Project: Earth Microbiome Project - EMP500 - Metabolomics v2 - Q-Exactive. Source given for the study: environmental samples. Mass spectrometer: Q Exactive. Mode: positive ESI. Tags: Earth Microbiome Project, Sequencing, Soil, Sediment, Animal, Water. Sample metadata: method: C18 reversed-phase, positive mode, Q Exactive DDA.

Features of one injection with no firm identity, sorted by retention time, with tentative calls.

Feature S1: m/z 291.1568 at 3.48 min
{291.157, 100} "C15H24NaO4+ (precursor)"|{273.185, 4}|{255.175, 2}|{163.112, 3} "C11H15O+"|
{159.117, 3} "C12H15+"|{149.096, 7} "C10H13O+"|{147.117, 2} "C11H15+"|{145.101, 3} "C11H13+"|
{137.096, 3} "C9H13O+"|{135.081, 2} "C9H11O+"|{133.101, 2}|{133.065, 2} "C9H9O+"|
{131.086, 2} "C10H11+"|{123.080, 10} "C8H11O+"|{121.101, 3}|{121.065, 3} "C8H9O+"|
{119.086, 3} "C9H11+"|{109.065, 8} "C7H9O+"|{107.086, 3} "C8H11+"|{107.049, 2} "C7H7O+"|
{105.070, 3} "C8H9+"|{95.086, 4} "C7H11+"|{93.070, 4} "C7H9+"|{81.070, 4} "C6H9+"|
{79.054, 2} "C6H7+"|{71.050, 2} "C4H7O+"|{67.055, 2} "C5H7+"|{57.034, 2} "C3H5O+"
Result: Tentative composition C15H24NaO4+. Another ion of the same compound would help confirm this. Estimated probability 0.81.

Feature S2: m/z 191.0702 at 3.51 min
{191.070, 100} "C11H11O3+ (precursor)"|{173.132, 2}|{173.096, 4}|{163.112, 4}|
{163.075, 3} "C10H11O2+ loss of CO"|{149.096, 2}|{149.060, 2} "C9H9O2+ loss of C2H2O"|{147.117, 4}|
{145.101, 23}|{135.117, 3}|{135.080, 2} "C9H11O+ loss of C2O2"|{131.085, 5}|
{121.101, 3}|{121.065, 2} "C8H9O+ loss of C3H2O2"|{119.085, 4} "C9H11+ loss of C2O3"|{117.070, 3} "C9H9+ loss of C2H2O3"|
{109.101, 2}|{109.065, 17} "C7H9O+ loss of C4H2O2"|{109.028, 1} "C6H5O2+ loss of C5H6O"|{107.085, 4} "C8H11+ loss of C3O3"|
{107.049, 2} "C7H7O+ loss of C4H4O2"|{105.070, 7} "C8H9+ loss of C3H2O3"|{95.085, 3}|{93.070, 4} "C7H9+ loss of C4H2O3"|
{91.054, 2} "C7H7+"|{83.049, 1} "C5H7O+"|{81.070, 2}|{79.054, 2} "C6H7+"
Result: Tentative composition C11H11O3+. Estimated probability 0.82.

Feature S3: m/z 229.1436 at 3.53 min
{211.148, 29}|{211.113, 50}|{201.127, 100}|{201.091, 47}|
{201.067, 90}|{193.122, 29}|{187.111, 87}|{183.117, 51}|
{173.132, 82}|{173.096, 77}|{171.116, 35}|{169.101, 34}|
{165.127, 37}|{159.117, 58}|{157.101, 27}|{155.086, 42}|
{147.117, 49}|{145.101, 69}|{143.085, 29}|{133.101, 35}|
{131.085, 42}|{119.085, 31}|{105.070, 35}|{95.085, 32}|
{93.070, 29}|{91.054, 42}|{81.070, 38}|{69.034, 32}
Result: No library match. Formula: undetermined. Precursor loses 2 H2O to 193.122, CH2O2 + H2O to 165.127. Low-mass fragments fit 165.127 C11H17O+, 95.085 C7H11+, 93.070 C7H9+, 81.070 C6H9+, 69.034 C4H5O+.

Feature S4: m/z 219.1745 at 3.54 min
{219.174, 44} "C15H23O+ (precursor)"|{201.164, 18} "C15H21+ loss of H2O"|{201.127, 6}|{201.091, 13}|
{191.106, 11}|{189.090, 13}|{189.054, 100}|{173.132, 11} "C13H17+ loss of C2H6O"|
{173.096, 10}|{163.112, 8} "C11H15O+ loss of C4H8"|{161.132, 12} "C12H17+ loss of C3H6O"|{161.060, 10}|
{159.117, 29} "C12H15+ loss of C3H8O"|{159.081, 7}|{145.101, 28} "C11H13+ loss of C4H10O"|{133.101, 10}|
{131.085, 17} "C10H11+ loss of C5H12O"|{121.101, 10}|{121.028, 14}|{119.085, 14} "C9H11+"|
{117.070, 7} "C9H9+"|{109.101, 7} "C8H13+"|{107.085, 12} "C8H11+"|{105.070, 15} "C8H9+"|
{95.086, 12} "C7H11+"|{93.070, 10} "C7H9+"|{91.054, 6} "C7H7+"|{81.070, 11} "C6H9+"
Result: Ion formula C15H23O+; adduct and structure open. Estimated probability 1.00.

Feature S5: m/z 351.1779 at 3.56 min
{351.177, 100} "C17H28NaO6+ (precursor)"|{333.205, 2}|{333.168, 4} "C17H26NaO5+ loss of H2O"|{289.177, 75} "C16H26NaO3+ loss of CH2O3"|
{131.049, 2}|{125.096, 8} "C8H13O+"|{109.065, 2}|{107.086, 2}|
{105.070, 2}|{105.033, 2}|{99.044, 2}|{95.085, 2}|
{93.070, 2}|{81.070, 2}|{69.034, 2}
Result: Tentative composition C17H28NaO6+. Estimated probability 0.87.

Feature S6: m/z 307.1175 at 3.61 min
{307.116, 55} "C16H19O6+ (precursor)"|{289.180, 10}|{289.142, 12}|{233.045, 11} "C12H9O5+ loss of C4H10O"|
{221.117, 8} "C13H17O3+ loss of C3H2O3"|{209.044, 22} "C10H9O5+ loss of C6H10O"|{205.049, 100} "C11H9O4+"|{163.112, 17} "C11H15O+"|
{160.076, 17}|{151.039, 7} "C8H7O3+"|{149.096, 7} "C10H13O+"|{145.101, 7} "C11H13+"|
{135.080, 8} "C9H11O+"|{133.101, 9}|{131.049, 42} "C9H7O+"|{125.096, 15} "C8H13O+"|
{123.081, 10} "C8H11O+"|{121.101, 10}|{119.085, 9} "C9H11+"|{109.101, 7} "C8H13+"|
{109.065, 10} "C7H9O+"|{107.085, 13} "C8H11+"|{105.070, 8} "C8H9+"|{95.085, 10} "C7H11+"|
{95.049, 7} "C6H7O+"|{93.070, 15} "C7H9+"|{85.065, 7} "C5H9O+"|{81.070, 15} "C6H9+"
Result: Tentative composition C16H19O6+. Estimated probability 0.90.

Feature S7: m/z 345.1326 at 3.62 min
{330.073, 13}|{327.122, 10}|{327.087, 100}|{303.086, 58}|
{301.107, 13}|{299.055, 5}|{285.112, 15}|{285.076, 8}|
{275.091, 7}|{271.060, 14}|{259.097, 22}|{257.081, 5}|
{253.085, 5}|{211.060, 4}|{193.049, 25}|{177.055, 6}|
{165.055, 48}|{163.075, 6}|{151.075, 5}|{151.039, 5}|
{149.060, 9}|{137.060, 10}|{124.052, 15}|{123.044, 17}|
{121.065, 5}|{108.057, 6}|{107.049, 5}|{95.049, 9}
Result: Likely calcium adduct ion: CaC13H25N2O6+. Estimated probability 0.67.

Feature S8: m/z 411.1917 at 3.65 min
{349.235, 4}|{265.155, 28} "C14H21N2O3+"|{248.128, 5} "C14H18NO3+ from *CCCCNC(=O)C=Cc1ccc(O)c(OC)c1"|{235.144, 26} "C13H19N2O2+ from *NCCCCNC(=O)C=Cc1ccc(O)cc1"|
{218.118, 5} "C13H16NO2+ from *CCCCNC(=O)C=Cc1ccc(O)cc1"|{177.055, 100} "C10H9O3+ feruloyl acylium"|{147.044, 46} "C9H7O2+ coumaroyl acylium"|{145.028, 22} "C9H5O2+"|
{119.049, 3}|{89.107, 5} "C4H13N2+"|{72.081, 5} "C4H10N+"
Result: [M+H]+ of C23H26N2O5, probably COc1cc(C=CC(=O)NCCCCNC(=O)C=Cc2ccc(O)cc2)ccc1O. Class: Cinnamic acids and derivatives. Estimated probability 0.73.
Possible structures for C23H26N2O5 [M+H]+ (probability): COc1cc(C=CC(=O)NCCCCNC(=O)C=Cc2ccc(O)cc2)ccc1O, p=0.73; Coumaroyl feruloylputrescine, COc1cc(C=CC(=O)N(CCCCN)C(=O)C=Cc2ccc(O)cc2)ccc1O, p=0.04; other, p=0.23

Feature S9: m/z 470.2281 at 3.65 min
{470.228, 55} "C25H32N3O6+ (precursor)"|{453.201, 5} "C25H29N2O6+ loss of NH3"|{308.197, 43} "C16H26N3O3+"|{308.096, 2}|
{291.170, 12} "C16H23N2O3+"|{237.123, 4}|{234.113, 12} "C13H16NO3+"|{220.097, 100} "C12H14NO3+"|
{163.039, 73} "C9H7O3+"|{146.165, 3}|{145.028, 3}|{129.139, 3}|
{112.112, 3}|{75.092, 2}|{72.081, 12} "C4H10N+"
Result: Tentatively NCCCN(CCCCNC(=O)C=Cc1ccc(O)c(O)c1)C(=O)C=Cc1ccc(O)c(O)c1 or a related isomer (C25H31N3O6, [M+H]+). Estimated probability 0.52.
Possible structures for C25H31N3O6 [M+H]+ (probability): Di-caffeoyl-spermidine, O=C(C=Cc1ccc(O)c(O)c1)NCCCCNCCCNC(=O)C=Cc1ccc(O)c(O)c1, p=0.30; NCCCCN(CCCNC(=O)C=Cc1ccc(O)c(O)c1)C(=O)C=Cc1ccc(O)c(O)c1, p=0.11; NCCCN(CCCCNC(=O)C=Cc1ccc(O)c(O)c1)C(=O)C=Cc1ccc(O)c(O)c1, p=0.06; other, p=0.53

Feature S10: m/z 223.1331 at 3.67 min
{223.133, 81} "C13H19O3+ (precursor)"|{205.122, 39} "C13H17O2+ loss of H2O"|{205.086, 66}|{195.138, 12} "C12H19O2+ loss of CO"|
{187.112, 13} "C13H15O+ loss of 2 H2O"|{177.127, 100} "C12H17O+ loss of CH2O2"|{177.091, 24} "C11H13O2+ loss of C2H6O"|{163.112, 13} "C11H15O+ loss of C2H4O2"|
{163.075, 16} "C10H11O2+ loss of C3H8O"|{159.117, 71} "C12H15+ loss of CH2O2 + H2O"|{149.132, 31} "C11H17+ loss of C2H2O3"|{135.117, 15}|
{135.080, 14} "C9H11O+ loss of C4H8O2"|{133.101, 16}|{131.086, 15} "C10H11+ loss of C3H8O3"|{121.101, 21}|
{121.065, 18} "C8H9O+"|{119.086, 21} "C9H11+"|{117.070, 12} "C9H9+"|{109.065, 13} "C7H9O+"|
{107.086, 28} "C8H11+"|{105.070, 28} "C8H9+"|{97.065, 12} "C6H9O+"|{95.086, 21} "C7H11+"|
{93.070, 29} "C7H9+"|{91.054, 15} "C7H7+"|{81.070, 30} "C6H9+"|{69.070, 31} "C5H9+"
Result: Ion C13H19O3+, likely [M+H]+ of C13H18O3; structure open. Estimated probability 0.74.

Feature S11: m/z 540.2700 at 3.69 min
{540.270, 26} "C29H38N3O7+ (precursor)"|{481.235, 3}|{410.160, 3}|{353.102, 6} "C20H17O6+"|
{311.091, 9} "C18H15O5+"|{285.112, 2}|{214.155, 18} "C10H20N3O2+"|{196.144, 6} "C10H18N3O+"|
{188.176, 7} "C9H22N3O+"|{171.149, 19} "C9H19N2O+"|{170.165, 4}|{163.075, 7} "C10H11O2+"|
{163.039, 6} "C9H7O3+"|{155.118, 12} "C8H15N2O+"|{117.102, 4}|{112.112, 3}|
{100.076, 100} "C5H10NO+"|{99.092, 9} "C5H11N2+"|{72.081, 36} "C4H10N+"|{72.045, 2}
Result: Ion C29H38N3O7+, likely [M+H]+ of C29H37N3O7; structure open. Estimated probability 0.80.

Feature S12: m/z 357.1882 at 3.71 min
{357.188, 100} "C16H30NaO7+ (precursor)"|{339.119, 2}|{199.094, 30} "C8H16NaO4+"|{181.084, 3} "C8H14NaO3+"|
{171.026, 2} "C5H8NaO5+"|{165.091, 2} "C10H13O2+"|{163.112, 2} "C11H15O+"|{153.127, 2} "C10H17O+"|
{151.039, 20} "C8H7O3+"|{147.117, 2} "C11H15+"|{147.044, 3} "C9H7O2+"|{145.101, 2} "C11H13+"|
{137.060, 2} "C8H9O2+"|{135.117, 3}|{133.101, 2}|{125.096, 4} "C8H13O+"|
{123.117, 2} "C9H15+"|{121.101, 2}|{119.085, 3} "C9H11+"|{111.080, 2} "C7H11O+"|
{109.101, 4} "C8H13+"|{107.085, 3} "C8H11+"|{97.065, 2} "C6H9O+"|{95.085, 3} "C7H11+"|
{93.070, 3} "C7H9+"|{91.054, 2} "C7H7+"|{81.070, 3} "C6H9+"|{69.070, 4} "C5H9+"
Result: Tentative composition C16H30NaO7+. Estimated probability 0.60.

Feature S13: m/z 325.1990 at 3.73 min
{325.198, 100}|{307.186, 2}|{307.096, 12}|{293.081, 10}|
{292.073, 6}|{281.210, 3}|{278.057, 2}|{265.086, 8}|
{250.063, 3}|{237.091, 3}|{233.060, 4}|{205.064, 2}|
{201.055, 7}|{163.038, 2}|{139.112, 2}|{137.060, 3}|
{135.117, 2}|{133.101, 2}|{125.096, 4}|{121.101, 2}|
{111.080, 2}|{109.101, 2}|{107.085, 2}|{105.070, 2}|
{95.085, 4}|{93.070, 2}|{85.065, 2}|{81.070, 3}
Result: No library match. Formula: undetermined. Precursor loses CO2 to 281.210. Low-mass fragments fit 139.112 C9H15O+, 125.096 C8H13O+, 111.080 C7H11O+, 109.101 C8H13+, 107.085 C8H11+, 105.070 C8H9+, 95.085 C7H11+, 93.070 C7H9+, 85.065 C5H9O+, 81.070 C6H9+.

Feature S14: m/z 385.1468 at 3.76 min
{385.147, 100} "C16H26NaO9+ (precursor)"|{299.110, 29} "C12H20NaO7+ loss of C4H6O2"|{281.099, 31} "C12H18NaO6+"|{213.073, 38} "C8H14NaO5+"|
{195.063, 27} "C8H12NaO4+"|{165.054, 1}|{127.037, 3} "C4H8NaO3+"|{125.096, 1}|
{109.026, 1}|{95.049, 1}|{81.070, 1}
Result: [M+Na]+ of C16H26O9, probably CC(O)CC(=O)OC(C)CC(=O)OC(C)CC(=O)OC(C)CC(=O)O. Class: Carboxylic acids and derivatives. Estimated probability 0.78.
Possible structures for C16H26O9 [M+Na]+ (probability): CC(O)CC(=O)OC(C)CC(=O)OC(C)CC(=O)OC(C)CC(=O)O, p=0.78; other, p=0.22

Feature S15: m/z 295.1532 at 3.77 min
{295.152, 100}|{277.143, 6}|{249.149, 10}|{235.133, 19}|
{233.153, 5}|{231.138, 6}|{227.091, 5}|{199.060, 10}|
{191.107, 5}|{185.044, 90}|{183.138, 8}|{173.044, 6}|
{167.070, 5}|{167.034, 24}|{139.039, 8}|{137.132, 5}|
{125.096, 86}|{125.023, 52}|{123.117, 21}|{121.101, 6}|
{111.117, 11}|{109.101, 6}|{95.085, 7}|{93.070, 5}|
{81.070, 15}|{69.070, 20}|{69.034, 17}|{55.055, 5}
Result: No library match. Ranked ion formulas (unconfirmed): C16H23O5+, score 0.89. If right, neutral C16H22O5, [M+H]+. Assuming C16H23O5+: peaks explained: 277.143 C16H21O4+, 249.149 C15H21O3+, 235.133 C14H19O3+, 233.153 C15H21O2+, 231.138 C15H19O2+, 227.091 C11H15O5+, 199.060 C9H11O5+, 191.107 C12H15O2+, 185.044 C8H9O5+, 183.138 C11H19O2+, 173.044 C7H9O5+, 167.070 C9H11O3+, 167.034 C8H7O4+, 139.039 C7H7O3+, 137.132 C10H17+, 125.096 C8H13O+, 125.023 C6H5O3+, 123.117 C9H15+, 111.117 C8H15+, 109.101 C8H13+, 95.085 C7H11+, 93.070 C7H9+, 81.070 C6H9+, 69.070 C5H9+, 69.034 C4H5O+, 55.055 C4H7+. Precursor loses CH2O2 to 249.149, C2H4O2 to 235.133.

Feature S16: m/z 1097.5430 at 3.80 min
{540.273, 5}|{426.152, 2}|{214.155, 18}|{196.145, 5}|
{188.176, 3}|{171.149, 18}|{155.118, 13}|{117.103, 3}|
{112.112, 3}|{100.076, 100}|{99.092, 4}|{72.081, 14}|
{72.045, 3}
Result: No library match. Formula: undetermined. Low-mass fragments fit 171.149 C9H19N2O+, 155.118 C8H15N2O+, 100.076 C5H10NO+, 72.081 C4H10N+.

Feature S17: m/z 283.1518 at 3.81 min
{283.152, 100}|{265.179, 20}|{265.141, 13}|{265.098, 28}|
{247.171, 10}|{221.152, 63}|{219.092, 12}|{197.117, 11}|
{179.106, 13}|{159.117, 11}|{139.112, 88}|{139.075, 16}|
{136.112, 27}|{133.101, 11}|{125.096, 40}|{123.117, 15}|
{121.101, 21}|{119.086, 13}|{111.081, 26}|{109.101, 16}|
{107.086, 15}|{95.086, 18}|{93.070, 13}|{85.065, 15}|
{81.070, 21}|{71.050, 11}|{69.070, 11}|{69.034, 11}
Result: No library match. Ranked ion formulas (unconfirmed): C13H24NaO5+, score 0.23. Precursor loses H2O to 265.141. Low-mass fragments fit 159.117 C12H15+, 139.112 C9H15O+, 136.112 C9H14N+, 125.096 C8H13O+, 123.117 C9H15+, 119.086 C9H11+, 111.081 C7H11O+, 109.101 C8H13+, 107.086 C8H11+, 95.086 C7H11+, 93.070 C7H9+, 85.065 C5H9O+, 81.070 C6H9+, 71.050 C4H7O+, 69.070 C5H9+, 69.034 C4H5O+.

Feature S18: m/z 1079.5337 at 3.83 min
{866.862, 2}|{852.285, 2}|{341.104, 3}|{299.092, 4} "C18H11N4O+"|
{214.155, 12} "C10H20N3O2+"|{196.145, 2}|{188.176, 5} "C9H22N3O+"|{171.149, 15} "C9H19N2O+"|
{155.118, 7} "C8H15N2O+"|{112.112, 3}|{100.076, 100} "C5H10NO+"|{99.092, 3}|
{72.081, 15} "C4H10N+"|{72.045, 4} "C3H6NO+"|{70.065, 2}
Result: Ion C58H75N6O14+, likely [2M+H]+ of C29H37N3O7; structure open. Another ion of the same compound would help confirm this. Estimated probability 0.79.

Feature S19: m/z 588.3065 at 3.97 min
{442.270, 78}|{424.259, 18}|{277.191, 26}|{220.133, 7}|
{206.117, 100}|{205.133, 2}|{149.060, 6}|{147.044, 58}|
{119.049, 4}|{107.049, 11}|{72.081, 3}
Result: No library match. Ranked ion formulas (unconfirmed): C34H42N3O6+, score 0.41. Low-mass fragments fit 107.049 C7H7O+.
